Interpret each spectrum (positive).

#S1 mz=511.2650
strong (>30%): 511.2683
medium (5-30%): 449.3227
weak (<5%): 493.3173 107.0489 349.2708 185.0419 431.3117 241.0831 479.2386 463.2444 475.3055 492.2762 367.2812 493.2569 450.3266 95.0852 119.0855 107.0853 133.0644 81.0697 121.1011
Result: Ion C28H40NaO7+, likely [M+Na]+ of C28H40O7; structure open. tR 283 s.

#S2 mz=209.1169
strong (>30%): 154.0495 163.1113 [C11H15O+ loss of CH2O2] 95.0853 [C7H11+] 123.0802 [C8H11O+ loss of C4H6O2] 121.1009 209.1162 [C12H17O3+ (precursor)]
medium (5-30%): 139.1115 [C9H15O+ loss of C3H2O2] 141.0543 [C7H9O3+ loss of C5H8] 149.0958 [C10H13O+ loss of C2H4O2] 167.1063 [C10H15O2+ loss of C2H2O] 191.1061 [C12H15O2+ loss of H2O] 112.0391 135.1165 [C10H15+ loss of C2H2O3] 145.1009 [C11H13+ loss of CH2O2 + H2O] 168.0648 139.0751 [C8H11O2+ loss of C4H6O] 167.0699 [C9H11O3+ loss of C3H6] 107.0853 [C8H11+] 93.0697 [C7H9+] 113.0230 [C5H5O3+ loss of C7H12] 151.0386 [C8H7O3+ loss of C4H10] 173.0956 [C12H13O+ loss of 2 H2O]
Result: The ion is C12H17O3+. Confidence 1.00. tR 282 s.

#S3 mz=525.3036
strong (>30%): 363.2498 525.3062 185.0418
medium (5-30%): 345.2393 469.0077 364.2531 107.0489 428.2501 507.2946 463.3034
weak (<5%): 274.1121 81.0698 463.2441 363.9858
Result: Mass differences fit C6H10O5 to 363.2498, C6H12O6 to 345.2393. Low-mass fragments fit 107.0489 C7H7O+. tR 281 s.

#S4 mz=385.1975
strong (>30%): 385.1980 [C21H30NaO5+ (precursor)] 245.1507 [C14H22NaO2+]
medium (5-30%): 172.0753 163.0363 [C7H8NaO3+] 139.0387 [C7H7O3+]
weak (<5%): 107.0490 [C7H7O+] 246.1538 144.0805 161.0956 [C11H13O+] 140.0422 173.1317 [C13H17+] 95.0853 [C7H11+] 159.1166 [C12H15+] 81.0698 [C6H9+] 133.1010 [C10H13+] 83.0491 [C5H7O+] 107.0852 [C8H11+] 93.0697 [C7H9+] 340.9978 109.1010 [C8H13+] 119.0854 [C9H11+] 121.1009
Result: Ion C21H30NaO5+, likely [M+Na]+ of C21H30O5; structure open. Confidence 0.89. tR 286 s.

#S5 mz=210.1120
strong (>30%): 154.0495 [C7H8NO3+ loss of C4H8] 168.1098
medium (5-30%): 112.0390 [C5H6NO2+ loss of C6H10O] 168.0650 [C8H10NO3+ loss of C3H6] 167.1064 [C10H15O2+ loss of HNCO] 210.1118 [C11H16NO3+ (precursor)] 169.1113
weak (<5%): 150.0547 [C8H8NO2+ loss of C3H8O] 155.0530
Result: Ion C11H16NO3+, likely [M+H]+ of C11H15NO3; structure open. Confidence 0.77. tR 295 s.

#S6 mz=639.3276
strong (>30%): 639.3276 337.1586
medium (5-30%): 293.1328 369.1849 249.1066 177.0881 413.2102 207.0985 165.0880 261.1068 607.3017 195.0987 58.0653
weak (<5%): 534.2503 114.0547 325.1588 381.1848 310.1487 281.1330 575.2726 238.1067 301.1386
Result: Mass differences fit CH4O to 607.3017. Low-mass fragments fit 114.0547 C5H8NO2+, 58.0653 C3H8N+. tR 284 s.

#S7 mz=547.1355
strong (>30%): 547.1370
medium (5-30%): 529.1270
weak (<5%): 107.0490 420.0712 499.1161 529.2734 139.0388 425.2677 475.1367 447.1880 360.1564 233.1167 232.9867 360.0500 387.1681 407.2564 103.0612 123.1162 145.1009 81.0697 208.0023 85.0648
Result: Low-mass fragments fit 145.1009 C11H13+, 139.0388 C7H7O3+, 123.1162 C9H15+, 107.0490 C7H7O+, 85.0648 C5H9O+, 81.0697 C6H9+. tR 290 s.

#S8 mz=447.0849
strong (>30%): 328.0629 [C17H14NO4S+] 344.0577 [C17H14NO5S+] 392.0654 [C17H16N2O7S+•] 300.0681 [C16H14NO3S+] 326.0463 [C17H12NO4S+] 383.0868 [C19H15N2O7+ loss of CH4OS] 337.0812 [C18H13N2O5+] 447.0844 [C20H19N2O8S+ (precursor)] 298.0523 [C16H12NO3S+] 294.0753 [C17H12NO4+]
medium (5-30%): 411.2891 285.0201 [C15H9O4S+] 336.0032 [C13H8N2O7S+•] 429.0737 [C20H17N2O7S+ loss of H2O] 429.2987 107.0489 [C7H7O+] 299.0591 269.1896 259.0415 [C14H11O3S+] 345.0615 395.0859 [C20H15N2O7+ loss of H4OS] 390.0681
Result: Ion C20H19N2O8S+, likely [M+H]+ of C20H18N2O8S; structure open. Confidence 0.81. tR 283 s.

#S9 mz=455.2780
strong (>30%): 455.2807 [C28H39O5+ (precursor)]
medium (5-30%): 437.2742 107.0490 [C7H7O+] 81.0697 [C6H9+] 123.1166 [C9H15+] 121.1010 95.0854 [C7H11+] 97.0646 [C6H9O+] 107.0854 [C8H11+] 69.0698 [C5H9+] 109.1009 [C8H13+] 83.0854 [C6H11+] 173.0959 [C12H13O+] 119.0853 [C9H11+] 111.0803 [C7H11O+] 419.2636 175.1114 [C12H15O+] 93.0697 [C7H9+] 99.0802 [C6H11O+] 147.1164 [C11H15+] 135.1165 [C10H15+] 145.1008 [C11H13+]
Result: The ion is C28H39O5+. Confidence 0.99. tR 285 s.

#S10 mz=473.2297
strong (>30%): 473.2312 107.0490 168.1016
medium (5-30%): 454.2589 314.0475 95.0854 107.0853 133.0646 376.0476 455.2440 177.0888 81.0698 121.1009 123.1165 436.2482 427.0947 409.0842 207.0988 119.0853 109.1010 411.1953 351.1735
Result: Low-mass fragments fit 123.1165 C9H15+, 119.0853 C9H11+, 109.1010 C8H13+, 107.0853 C8H11+, 107.0490 C7H7O+, 95.0854 C7H11+, 81.0698 C6H9+. tR 281 s.

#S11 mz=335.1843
strong (>30%): 257.0804 335.1844 [C19H27O5+ (precursor)] 163.1114 [C11H15O+] 123.0438 [C7H7O2+] 181.1221 [C11H17O2+] 294.0599 285.1483 [C18H21O3+ loss of CH6O2] 95.0490 [C6H7O+]
medium (5-30%): 317.1745 [C19H25O4+ loss of H2O] 267.1375 [C18H19O2+ loss of CH8O3] 257.1533 [C17H21O2+ loss of C2H6O3] 121.1008 161.0960 [C11H13O+] 275.0907 238.9711 155.0701 [C8H11O3+] 289.0542 239.1427 [C17H19O+ loss of C2H8O4] 271.0440 107.0490 [C7H7O+] 145.1008 [C11H13+] 167.1065 [C10H15O2+]
Result: Ion C19H27O5+, likely [M+H]+ of C19H26O5; structure open. Confidence 0.75. tR 290 s.

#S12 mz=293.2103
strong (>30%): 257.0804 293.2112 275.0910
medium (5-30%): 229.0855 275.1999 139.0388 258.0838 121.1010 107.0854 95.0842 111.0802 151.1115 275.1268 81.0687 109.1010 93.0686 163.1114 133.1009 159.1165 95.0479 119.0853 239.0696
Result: The ion is C18H29O3+. Much of the strong signal is not assigned to this ion. tR 292 s.

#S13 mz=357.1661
strong (>30%): 357.1664 [C19H26NaO5+ (precursor)] 177.0520 [C8H10NaO3+] 203.1040 [C11H16NaO2+]
weak (<5%): 95.0853 [C7H11+] 211.1442 204.1074 178.0549 81.0699 [C6H9+] 167.1068 [C10H15O2+] 121.1011 107.0855 [C8H11+] 165.0889 [C8H14NaO2+]
Result: Ion C19H26NaO5+, likely [M+Na]+ of C19H26O5; structure open. Confidence 0.80. tR 289 s.

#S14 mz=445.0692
strong (>30%): 445.0689 [C20H17N2O8S+ (precursor)] 427.0585 [C20H15N2O7S+ loss of H2O]
medium (5-30%): 409.2729 427.2833 370.0368 [C18H12NO6S+ loss of C2H5NO2] 107.0490 [C7H7O+] 381.0529 [C19H13N2O5S+ loss of CH2O2 + H2O] 342.0406 [C14H14O8S+•] 298.0513 107.0853 [C8H11+] 426.2686 428.0618 399.0634 [C19H15N2O6S+ loss of CH2O2] 391.2617 408.2568 85.0656 390.0704 167.1064 314.0470 [C16H12NO4S+] 267.1739 133.0646 [C9H9O+] 145.1008
Result: Ion formula probably C20H17N2O8S+. Confidence 0.81. tR 288 s.

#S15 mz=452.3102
strong (>30%): 100.1119 [C6H14N+] 212.1277 [C11H18NO3+] 184.1329 [C10H18NO2+]
medium (5-30%): 70.0651 [C4H8N+] 452.3103 [C24H42N3O5+ (precursor)]
Result: Ion C24H42N3O5+, likely [M+H]+ of C24H41N3O5; structure open. Class: Peptidomimetics. Confidence 0.81. tR 287 s.

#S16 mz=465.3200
strong (>30%): 269.1896 251.1790 [C19H23+] 465.3201 [C27H45O6+ (precursor)] 447.3097 [C27H43O5+ loss of H2O] 85.0647 [C5H9O+] 113.0595 [C6H9O2+] 393.2779 [C27H37O2+ loss of H8O4] 411.2883 [C27H39O3+ loss of 3 H2O]
medium (5-30%): 281.2258 429.2989 [C27H41O4+ loss of 2 H2O] 169.1008 [C13H13+] 299.2357 [C21H31O+] 375.2676 [C27H35O+ loss of H10O5] 159.1165 [C12H15+] 67.0543 [C5H7+] 270.1930 95.0854 [C7H11+] 107.0854 [C8H11+] 448.3131 389.2683 [C24H37O4+ loss of C3H8O2] 209.1322 [C16H17+] 107.0489 [C7H7O+]
Result: Ion C27H45O6+, likely [M+H]+ of C27H44O6; structure open. Confidence 0.80. tR 293 s.

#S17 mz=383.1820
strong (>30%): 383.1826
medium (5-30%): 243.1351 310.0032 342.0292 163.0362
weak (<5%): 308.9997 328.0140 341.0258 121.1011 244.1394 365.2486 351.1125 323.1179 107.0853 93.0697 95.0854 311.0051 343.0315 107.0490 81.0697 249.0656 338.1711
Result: Ion C21H28NaO5+, likely [M+Na]+ of C21H28O5; structure open. tR 280 s.

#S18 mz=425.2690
strong (>30%): 107.0489 [C7H7O+] 425.2656 [C27H37O4+ (precursor)] 85.0646 [C5H9O+] 407.2562 [C27H35O3+ loss of H2O] 265.1584 [C19H21O+] 283.1688 [C19H23O2+] 113.0594 [C6H9O2+] 173.1322 [C13H17+] 145.1009 [C11H13+]
medium (5-30%): 159.1165 [C12H15+] 201.1270 [C14H17O+] 295.2049 [C21H27O+] 389.2461 [C27H33O2+ loss of 2 H2O] 168.1015 133.1009 [C10H13+] 123.0802 [C8H11O+] 67.0542 [C5H7+] 408.2569 247.1477 [C19H19+] 133.0646 [C9H9O+] 119.0853 [C9H11+] 313.2156 [C21H29O2+]
Result: Ion formula probably C27H37O4+. A better scan would help confirm this. Confidence 0.79. tR 292 s.

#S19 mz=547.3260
strong (>30%): 385.2728 [C25H37O3+] 367.2623 [C25H35O2+]
medium (5-30%): 95.0837 147.1166 [C11H15+] 349.2512 [C25H33O+] 107.0471 135.1146 121.0991 107.0836 386.2758 81.0683 109.0992 133.0990 149.1323 [C11H17+] 119.0835 420.0702 159.1165 [C12H15+] 201.1633 [C15H21+] 85.0267 161.1322 [C12H17+] 215.1790 [C16H23+] 123.1147
Result: Ion formula probably C31H47O8+. A better scan would help confirm this. Confidence 0.70. tR 296 s.

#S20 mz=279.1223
strong (>30%): 203.1063 [C13H15O2+ loss of C2H4O3]
medium (5-30%): 139.0388 [C7H7O3+] 81.0698 [C6H9+] 95.0854 [C7H11+] 204.1098 109.1010 [C8H13+] 67.0542 [C5H7+] 247.0959 [C14H15O4+ loss of CH4O] 149.0232 [C8H5O3+] 261.0752 83.0490 [C5H7O+] 123.1165 [C9H15+] 140.0338
weak (<5%): 107.0854 [C8H11+] 121.1010 219.0657 [C12H11O4+ loss of C3H8O] 93.0698 [C7H9+]
Result: Ion C15H19O5+, likely [M+H]+ of C15H18O5; structure open. Confidence 0.84. tR 294 s.

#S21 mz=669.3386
strong (>30%): 293.1327 337.1587 607.3021 [C22H40N12NaO7+ loss of C2H6O2]
medium (5-30%): 639.3278 [C23H44N12NaO8+ loss of CH2O] 369.1848 261.1066 217.0805 [C7H10N6NaO+] 669.3402 [C24H46N12NaO9+ (precursor)] 575.2755 207.0986 507.2920 249.1065 [C8H14N6NaO2+] 608.3053 177.0880 294.1356 263.1222 [C9H16N6NaO2+]
weak (<5%): 640.3317 338.1613
Result: Ion formula probably C24H46N12NaO9+. Confidence 0.68. tR 291 s.
Chance of each structure for C24H46N12O9 [M+Na]+: COCN(COC)c1nc(NCOCNc2nc(N(COC)COC)nc(N(COC)COC)n2)nc(N(COC)COC)n1 0.18; none of these 0.82

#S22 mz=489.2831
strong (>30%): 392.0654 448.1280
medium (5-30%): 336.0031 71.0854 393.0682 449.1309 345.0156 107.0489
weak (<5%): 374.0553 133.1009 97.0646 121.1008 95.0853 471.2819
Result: Ion formula probably C28H41O7+. A better scan would help confirm this. Much of the strong signal is not assigned to this ion. tR 282 s.

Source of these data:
Organism: Alternaria
MS platform: Q Exactive
Extract: ethyl acetate
Time: 3 weeks
Material: fungal culture extract
Method: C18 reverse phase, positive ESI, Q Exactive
Study: Chemical and Genetic Fungal Diversity
